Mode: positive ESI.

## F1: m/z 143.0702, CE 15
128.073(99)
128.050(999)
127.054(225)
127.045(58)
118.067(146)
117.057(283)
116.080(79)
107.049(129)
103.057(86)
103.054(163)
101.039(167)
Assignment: Ion formula probably C7H11O3+. Some main peaks are unassigned, so the spectrum may be mixed. RT 127 s.

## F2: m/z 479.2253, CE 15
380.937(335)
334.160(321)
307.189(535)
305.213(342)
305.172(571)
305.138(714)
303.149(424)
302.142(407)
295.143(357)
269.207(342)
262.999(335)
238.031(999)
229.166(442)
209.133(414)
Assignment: Unassigned. RT 361 s.

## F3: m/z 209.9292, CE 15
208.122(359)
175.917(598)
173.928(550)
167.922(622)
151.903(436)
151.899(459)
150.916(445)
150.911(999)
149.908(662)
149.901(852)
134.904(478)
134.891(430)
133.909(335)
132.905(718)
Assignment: Reads as inorganic or metal-containing ion. A better scan would help confirm this. Confidence 0.78. The spectrum may be mixed. RT 854 s.

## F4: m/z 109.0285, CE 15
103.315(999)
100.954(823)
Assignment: Ion formula probably C6H5O2+. May be an in-source fragment. Some main peaks are unassigned, so the spectrum may be mixed. RT 136 s.

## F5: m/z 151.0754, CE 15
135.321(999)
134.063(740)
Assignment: Composition C9H11O2+; not identified further. A better scan would help confirm this. Some main peaks are unassigned, so the spectrum may be mixed. RT 227 s.

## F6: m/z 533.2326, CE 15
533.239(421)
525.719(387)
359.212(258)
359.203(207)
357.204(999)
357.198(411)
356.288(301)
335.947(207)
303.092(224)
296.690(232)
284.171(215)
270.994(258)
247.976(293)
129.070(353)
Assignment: Mass differences fit C6H8O6 to 357.204. Low-mass fragments fit 129.070 C10H9+. RT 323 s.

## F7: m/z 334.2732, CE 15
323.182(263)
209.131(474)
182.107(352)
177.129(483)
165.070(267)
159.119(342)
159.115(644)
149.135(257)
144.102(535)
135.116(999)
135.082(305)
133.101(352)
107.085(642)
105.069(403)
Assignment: Ion formula probably C21H36NO2+. Some main peaks are unassigned, so the spectrum may be mixed. RT 410 s.

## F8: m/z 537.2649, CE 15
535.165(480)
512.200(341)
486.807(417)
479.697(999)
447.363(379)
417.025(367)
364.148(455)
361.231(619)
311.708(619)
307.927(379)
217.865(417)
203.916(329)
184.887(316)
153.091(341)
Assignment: Mass differences fit C6H8O6 to 361.231. RT 485 s.

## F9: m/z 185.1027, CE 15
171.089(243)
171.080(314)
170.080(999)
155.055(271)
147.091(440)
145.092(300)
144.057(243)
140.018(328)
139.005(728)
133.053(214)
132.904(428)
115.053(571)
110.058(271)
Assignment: Ion formula probably C7H13N4O2+. The call may need more than this one scan. Some main peaks are unassigned, so the spectrum may be mixed. The spectrum may be mixed. RT 62 s.

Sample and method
Mass spectrometer: Waters SYNAPT G2-S
